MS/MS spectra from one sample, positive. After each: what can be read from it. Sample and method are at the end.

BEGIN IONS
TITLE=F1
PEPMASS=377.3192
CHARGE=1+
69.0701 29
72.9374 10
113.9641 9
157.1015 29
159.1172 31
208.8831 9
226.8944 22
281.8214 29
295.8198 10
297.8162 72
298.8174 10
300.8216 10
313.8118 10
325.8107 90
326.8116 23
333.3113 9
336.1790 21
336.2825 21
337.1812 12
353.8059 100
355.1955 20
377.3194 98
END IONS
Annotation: Ion formula probably C28H41+. This scan alone may not settle the call. Some main peaks are unassigned, so the spectrum may be mixed. Elutes at 0.2 min.

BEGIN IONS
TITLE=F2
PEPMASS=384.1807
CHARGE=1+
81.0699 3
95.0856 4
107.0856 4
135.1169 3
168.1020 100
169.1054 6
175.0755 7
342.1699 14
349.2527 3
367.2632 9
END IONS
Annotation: [M+H]+ of C22H25NO5; best candidate, uncertain: Torrubiellone D, CCC(C=CC=CC=CC(O)=C1C(=O)C(Cc2ccc(O)cc2)N=C1O)CO. This scan alone may not settle the call. Estimated probability 0.55. Elutes at 4.9 min.
Peak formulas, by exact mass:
  95.0856 = C7H11+
  168.1020 = C9H14NO2+
  175.0755 = C11H11O2+
  342.1699 = C20H24NO4+ loss of C2H2O
Chance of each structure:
  0.55 Torrubiellone D, CCC(C=CC=CC=CC(O)=C1C(=O)C(Cc2ccc(O)cc2)N=C1O)CO as [M+H]+
  0.08 Prototenellin C, CC(=CC(C)(O)C(C)O)C=C(C)C(O)=C1C(=O)NC(Cc2ccc(O)cc2)C1=O as [M+H-H2O]+
  0.37 not listed

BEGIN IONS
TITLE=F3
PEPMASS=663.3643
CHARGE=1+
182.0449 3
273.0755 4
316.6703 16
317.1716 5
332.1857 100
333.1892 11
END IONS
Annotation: Ion formula probably C38H51N2O8+. Estimated probability 0.61. Elutes at 5.4 min.
Peak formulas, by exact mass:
  317.1716 = C14H25N2O6+
  332.1857 = C19H26NO4+

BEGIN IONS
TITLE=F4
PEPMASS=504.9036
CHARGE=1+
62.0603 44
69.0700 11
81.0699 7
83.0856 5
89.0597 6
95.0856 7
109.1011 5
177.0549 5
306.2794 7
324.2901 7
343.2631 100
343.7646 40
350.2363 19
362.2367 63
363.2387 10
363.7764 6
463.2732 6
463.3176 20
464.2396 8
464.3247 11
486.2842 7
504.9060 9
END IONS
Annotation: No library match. No confident formula. By mass alone: 109.1011 C8H13+, 95.0856 C7H11+, 89.0597 C4H9O2+, 83.0856 C6H11+, 81.0699 C6H9+, 69.0700 C5H9+, 62.0603 C2H8NO+. Elutes at 7.2 min.

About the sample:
Mass spectrometer: Q Exactive
Preparation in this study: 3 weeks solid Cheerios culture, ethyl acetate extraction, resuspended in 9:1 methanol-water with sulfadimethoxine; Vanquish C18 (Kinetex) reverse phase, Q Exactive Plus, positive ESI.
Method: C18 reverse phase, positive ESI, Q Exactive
Run type: pooled QC
Project: Chemical and Genetic Fungal Diversity
Accession: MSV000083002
